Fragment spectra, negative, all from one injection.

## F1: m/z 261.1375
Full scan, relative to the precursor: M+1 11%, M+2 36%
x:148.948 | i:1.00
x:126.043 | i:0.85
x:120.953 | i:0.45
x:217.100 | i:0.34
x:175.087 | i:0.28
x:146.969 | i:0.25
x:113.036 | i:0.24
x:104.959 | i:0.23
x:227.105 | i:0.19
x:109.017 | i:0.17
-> Likely inorganic or metal-containing ion. This scan alone may not settle the call. Retention 201 s. CE 40.

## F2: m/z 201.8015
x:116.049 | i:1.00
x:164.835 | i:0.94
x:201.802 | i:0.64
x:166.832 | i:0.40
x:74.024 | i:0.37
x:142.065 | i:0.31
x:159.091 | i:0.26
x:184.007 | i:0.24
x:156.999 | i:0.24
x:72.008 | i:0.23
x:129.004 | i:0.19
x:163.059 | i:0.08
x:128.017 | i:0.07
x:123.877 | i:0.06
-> Unassigned. The spectrum may be mixed. Retention 201 s. CE 40.

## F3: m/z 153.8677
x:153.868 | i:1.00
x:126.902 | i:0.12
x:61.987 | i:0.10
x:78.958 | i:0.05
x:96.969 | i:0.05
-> Likely inorganic or metal-containing ion. Retention 201 s. CE 40.

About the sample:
Sample origin: Homo sapiens
Instrument: Thermo Orbitrap Exploris 120
Study design: Whole blood metabolomics of patients with maple syrup urine disease (BCKDHA mutation), patients after liver transplantation, and healthy controls. The design compares disease and post-transplant groups with healthy controls in positive and negative ion modes.
Method: negative ion mode, C18
Material: whole blood
Run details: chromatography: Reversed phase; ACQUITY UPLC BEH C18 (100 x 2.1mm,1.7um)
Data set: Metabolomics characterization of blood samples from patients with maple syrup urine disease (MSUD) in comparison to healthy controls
